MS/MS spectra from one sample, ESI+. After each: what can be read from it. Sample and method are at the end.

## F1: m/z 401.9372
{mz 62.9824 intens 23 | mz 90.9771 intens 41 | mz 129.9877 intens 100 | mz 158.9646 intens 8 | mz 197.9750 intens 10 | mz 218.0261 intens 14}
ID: Reads as inorganic or metal-containing ion. (p = 0.80). Retention time: 13.5 min.

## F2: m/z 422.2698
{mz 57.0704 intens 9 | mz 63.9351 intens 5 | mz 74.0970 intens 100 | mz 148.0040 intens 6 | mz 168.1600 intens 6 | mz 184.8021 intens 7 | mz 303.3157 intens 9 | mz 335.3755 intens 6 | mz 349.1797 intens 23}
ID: Tentative formulas, best first: C27H36NO3+ (40% of fragment height). Low-mass fragments fit 74.0970 C4H12N+, 57.0704 C4H9+. Retention time: 13.3 min.

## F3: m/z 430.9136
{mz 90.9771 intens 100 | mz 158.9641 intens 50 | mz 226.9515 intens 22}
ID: Probably not a sample metabolite as such: salt cluster ion, C6H6O12Na7+. (p = 0.84). Retention time: 13.4 min.

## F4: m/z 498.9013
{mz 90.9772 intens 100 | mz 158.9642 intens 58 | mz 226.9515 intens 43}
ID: Probably not a sample metabolite as such: salt cluster ion, C7H3O10F6Na6+. (p = 0.96). Retention time: 13.7 min.

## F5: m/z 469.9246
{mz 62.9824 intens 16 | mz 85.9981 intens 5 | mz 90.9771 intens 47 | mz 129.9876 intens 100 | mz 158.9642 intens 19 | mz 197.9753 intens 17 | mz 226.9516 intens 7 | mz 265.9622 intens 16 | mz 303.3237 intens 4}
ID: Reads as inorganic or metal-containing ion. (p = 0.80). Retention time: 13.4 min.

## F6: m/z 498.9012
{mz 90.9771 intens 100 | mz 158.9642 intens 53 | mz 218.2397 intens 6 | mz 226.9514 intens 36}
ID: Probably not a sample metabolite as such: salt cluster ion, C7H3O10F6Na6+. (p = 0.96). Retention time: 13.5 min.

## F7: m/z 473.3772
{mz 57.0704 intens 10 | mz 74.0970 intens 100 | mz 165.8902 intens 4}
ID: Tentative formulas, best first: C26H53N2O3S+ (58% of fragment height). Low-mass fragments fit 74.0970 C4H12N+, 57.0704 C4H9+. Retention time: 13.5 min.

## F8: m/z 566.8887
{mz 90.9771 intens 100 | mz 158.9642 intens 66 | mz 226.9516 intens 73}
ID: Reads as inorganic or metal-containing ion. (p = 0.80). Retention time: 13.6 min.

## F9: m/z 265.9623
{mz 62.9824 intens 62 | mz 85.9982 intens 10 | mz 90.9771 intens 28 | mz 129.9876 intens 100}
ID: Reads as inorganic or metal-containing ion. (p = 0.80). Retention time: 13.5 min.

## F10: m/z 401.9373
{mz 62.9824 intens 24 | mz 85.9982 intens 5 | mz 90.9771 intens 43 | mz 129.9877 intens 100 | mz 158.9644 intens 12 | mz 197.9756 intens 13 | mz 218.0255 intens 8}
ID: Reads as inorganic or metal-containing ion. (p = 0.80). Retention time: 13.7 min.

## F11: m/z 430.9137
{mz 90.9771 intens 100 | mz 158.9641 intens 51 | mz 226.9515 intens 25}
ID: Probably not a sample metabolite as such: salt cluster ion, C6H6O12Na7+. (p = 0.84). Retention time: 13.5 min.

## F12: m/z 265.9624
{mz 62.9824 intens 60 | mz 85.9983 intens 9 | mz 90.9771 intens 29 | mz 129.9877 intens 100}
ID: Reads as inorganic or metal-containing ion. (p = 0.80). Retention time: 13.7 min.

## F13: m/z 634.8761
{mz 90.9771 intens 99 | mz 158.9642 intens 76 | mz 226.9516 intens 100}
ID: Reads as inorganic or metal-containing ion. (p = 0.80). Retention time: 13.3 min.

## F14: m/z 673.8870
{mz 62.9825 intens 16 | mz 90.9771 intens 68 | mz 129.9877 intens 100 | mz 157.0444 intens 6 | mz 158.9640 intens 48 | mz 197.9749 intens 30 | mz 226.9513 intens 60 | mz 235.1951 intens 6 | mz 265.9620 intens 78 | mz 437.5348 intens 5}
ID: Reads as inorganic or metal-containing ion. (p = 0.80). Retention time: 13.6 min.

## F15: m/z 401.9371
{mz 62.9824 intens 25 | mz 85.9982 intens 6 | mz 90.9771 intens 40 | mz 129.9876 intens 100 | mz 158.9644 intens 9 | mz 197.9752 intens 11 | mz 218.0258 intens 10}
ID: Reads as inorganic or metal-containing ion. (p = 0.80). Retention time: 13.6 min.

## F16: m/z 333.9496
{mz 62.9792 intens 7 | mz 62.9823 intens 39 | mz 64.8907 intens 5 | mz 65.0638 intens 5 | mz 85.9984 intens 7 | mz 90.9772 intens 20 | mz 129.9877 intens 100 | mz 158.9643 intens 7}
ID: Reads as inorganic or metal-containing ion. (p = 0.80). Retention time: 13.4 min.

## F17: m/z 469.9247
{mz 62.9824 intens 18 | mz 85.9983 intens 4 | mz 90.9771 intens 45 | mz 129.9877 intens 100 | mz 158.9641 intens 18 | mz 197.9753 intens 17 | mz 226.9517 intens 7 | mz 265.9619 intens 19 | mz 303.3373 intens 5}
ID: Reads as inorganic or metal-containing ion. (p = 0.80). Retention time: 13.6 min.

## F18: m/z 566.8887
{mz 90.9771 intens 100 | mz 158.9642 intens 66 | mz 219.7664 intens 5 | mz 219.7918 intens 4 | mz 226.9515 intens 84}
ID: Reads as inorganic or metal-containing ion. (p = 0.80). Retention time: 13.5 min.

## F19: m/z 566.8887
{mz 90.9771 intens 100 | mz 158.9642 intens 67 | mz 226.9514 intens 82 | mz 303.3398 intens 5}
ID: Reads as inorganic or metal-containing ion. (p = 0.80). Retention time: 13.3 min.

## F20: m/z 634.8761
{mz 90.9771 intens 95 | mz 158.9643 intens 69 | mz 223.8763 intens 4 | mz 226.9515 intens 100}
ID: Reads as inorganic or metal-containing ion. (p = 0.80). Retention time: 13.5 min.

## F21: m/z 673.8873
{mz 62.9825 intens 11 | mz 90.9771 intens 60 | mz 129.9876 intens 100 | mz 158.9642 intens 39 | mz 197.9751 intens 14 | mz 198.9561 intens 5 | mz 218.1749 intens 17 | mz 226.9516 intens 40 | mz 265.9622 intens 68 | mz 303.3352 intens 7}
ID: Reads as inorganic or metal-containing ion. (p = 0.80). Retention time: 13.4 min.

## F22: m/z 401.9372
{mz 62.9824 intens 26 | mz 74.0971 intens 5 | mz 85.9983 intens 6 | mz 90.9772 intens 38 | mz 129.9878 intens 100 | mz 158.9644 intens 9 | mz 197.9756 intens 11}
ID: Reads as inorganic or metal-containing ion. (p = 0.80). Retention time: 13.4 min.

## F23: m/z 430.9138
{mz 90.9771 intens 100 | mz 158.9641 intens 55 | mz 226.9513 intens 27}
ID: Probably not a sample metabolite as such: salt cluster ion, C6H6O12Na7+. (p = 0.84). Retention time: 13.6 min.

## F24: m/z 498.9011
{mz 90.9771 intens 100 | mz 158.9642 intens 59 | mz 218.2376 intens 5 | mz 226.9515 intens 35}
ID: Probably not a sample metabolite as such: salt cluster ion, C7H3O10F6Na6+. (p = 0.96). Retention time: 13.6 min.

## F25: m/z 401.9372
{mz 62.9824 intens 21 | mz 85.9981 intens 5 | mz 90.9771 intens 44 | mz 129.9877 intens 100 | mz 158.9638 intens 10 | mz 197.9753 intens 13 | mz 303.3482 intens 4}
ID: Reads as inorganic or metal-containing ion. (p = 0.80). Retention time: 13.3 min.

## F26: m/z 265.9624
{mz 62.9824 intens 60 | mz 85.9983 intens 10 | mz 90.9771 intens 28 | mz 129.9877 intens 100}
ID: Reads as inorganic or metal-containing ion. (p = 0.80). Retention time: 13.4 min.

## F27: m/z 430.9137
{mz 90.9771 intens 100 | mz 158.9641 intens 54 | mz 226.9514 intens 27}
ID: Probably not a sample metabolite as such: salt cluster ion, C6H6O12Na7+. (p = 0.84). Retention time: 13.3 min.

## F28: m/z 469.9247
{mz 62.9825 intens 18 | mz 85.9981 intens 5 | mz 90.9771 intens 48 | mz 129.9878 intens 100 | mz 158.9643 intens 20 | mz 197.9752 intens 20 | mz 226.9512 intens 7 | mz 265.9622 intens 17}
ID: Reads as inorganic or metal-containing ion. (p = 0.80). Retention time: 13.5 min.

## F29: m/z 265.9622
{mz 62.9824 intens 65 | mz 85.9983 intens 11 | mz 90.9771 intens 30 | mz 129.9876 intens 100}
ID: Reads as inorganic or metal-containing ion. (p = 0.80). Retention time: 13.3 min.

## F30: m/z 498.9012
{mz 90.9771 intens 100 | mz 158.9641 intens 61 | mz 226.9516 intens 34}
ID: Probably not a sample metabolite as such: salt cluster ion, C7H3O10F6Na6+. (p = 0.96). Retention time: 13.3 min.

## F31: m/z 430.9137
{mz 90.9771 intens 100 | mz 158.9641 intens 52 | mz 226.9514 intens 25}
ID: Probably not a sample metabolite as such: salt cluster ion, C6H6O12Na7+. (p = 0.84). Retention time: 13.7 min.

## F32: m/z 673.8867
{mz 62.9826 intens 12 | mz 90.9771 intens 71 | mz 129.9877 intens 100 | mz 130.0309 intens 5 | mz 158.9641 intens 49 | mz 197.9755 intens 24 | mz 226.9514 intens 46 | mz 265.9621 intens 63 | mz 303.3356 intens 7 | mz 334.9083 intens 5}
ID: Reads as inorganic or metal-containing ion. (p = 0.80). Retention time: 13.3 min.

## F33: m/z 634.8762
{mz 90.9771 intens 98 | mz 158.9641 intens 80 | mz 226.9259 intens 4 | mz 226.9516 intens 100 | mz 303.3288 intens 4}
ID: Reads as inorganic or metal-containing ion. (p = 0.80). Retention time: 13.7 min.

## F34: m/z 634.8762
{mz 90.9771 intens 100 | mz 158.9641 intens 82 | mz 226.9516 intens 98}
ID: Reads as inorganic or metal-containing ion. (p = 0.80). Retention time: 13.6 min.

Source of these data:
Acquired on: Q Exactive HF
Run details: run type: blank
Dataset: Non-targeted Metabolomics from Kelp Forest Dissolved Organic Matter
